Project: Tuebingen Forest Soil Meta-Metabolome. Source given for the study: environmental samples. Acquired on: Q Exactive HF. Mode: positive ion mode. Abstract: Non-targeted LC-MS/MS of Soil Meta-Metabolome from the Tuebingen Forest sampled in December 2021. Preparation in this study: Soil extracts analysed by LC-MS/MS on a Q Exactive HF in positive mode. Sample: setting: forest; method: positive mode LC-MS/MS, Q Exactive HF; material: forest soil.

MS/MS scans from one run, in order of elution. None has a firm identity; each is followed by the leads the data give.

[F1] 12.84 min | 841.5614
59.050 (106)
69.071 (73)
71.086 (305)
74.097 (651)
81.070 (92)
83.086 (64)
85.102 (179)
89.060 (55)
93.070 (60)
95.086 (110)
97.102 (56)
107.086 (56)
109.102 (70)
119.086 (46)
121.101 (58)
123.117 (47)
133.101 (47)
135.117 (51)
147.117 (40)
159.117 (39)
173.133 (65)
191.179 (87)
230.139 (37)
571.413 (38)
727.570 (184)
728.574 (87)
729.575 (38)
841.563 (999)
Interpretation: By mass alone: 119.086 C9H11+, 109.102 C8H13+, 107.086 C8H11+, 97.102 C7H13+, 95.086 C7H11+, 93.070 C7H9+, 89.060 C4H9O2+, 85.102 C6H13+, 81.070 C6H9+. No confident formula. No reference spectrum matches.

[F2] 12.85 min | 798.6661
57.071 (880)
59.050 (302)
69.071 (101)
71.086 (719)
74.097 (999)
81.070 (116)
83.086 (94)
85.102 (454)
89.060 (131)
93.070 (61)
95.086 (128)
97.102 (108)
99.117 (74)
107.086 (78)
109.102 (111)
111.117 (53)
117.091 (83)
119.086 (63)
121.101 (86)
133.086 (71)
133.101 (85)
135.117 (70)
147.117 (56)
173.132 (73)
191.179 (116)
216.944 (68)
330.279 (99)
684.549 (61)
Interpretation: By mass alone: 119.086 C9H11+, 117.091 C6H13O2+, 111.117 C8H15+, 109.102 C8H13+, 107.086 C8H11+, 99.117 C7H15+, 97.102 C7H13+, 95.086 C7H11+, 93.070 C7H9+, 89.060 C4H9O2+, 85.102 C6H13+, 83.086 C6H11+, 81.070 C6H9+. No confident formula. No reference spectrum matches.

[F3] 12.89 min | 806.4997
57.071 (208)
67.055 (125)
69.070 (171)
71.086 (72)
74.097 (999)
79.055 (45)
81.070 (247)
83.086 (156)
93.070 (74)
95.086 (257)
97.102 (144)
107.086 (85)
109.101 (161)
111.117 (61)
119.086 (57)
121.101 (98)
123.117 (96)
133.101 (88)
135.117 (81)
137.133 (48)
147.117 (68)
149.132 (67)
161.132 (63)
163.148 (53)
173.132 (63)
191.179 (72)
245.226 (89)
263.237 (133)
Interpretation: By mass alone: 163.148 C12H19+, 119.086 C9H11+, 111.117 C8H15+, 109.101 C8H13+, 107.086 C8H11+, 97.102 C7H13+, 95.086 C7H11+, 93.070 C7H9+, 83.086 C6H11+, 81.070 C6H9+, 74.097 C4H12N+, 71.086 C5H11+. No confident formula. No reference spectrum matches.
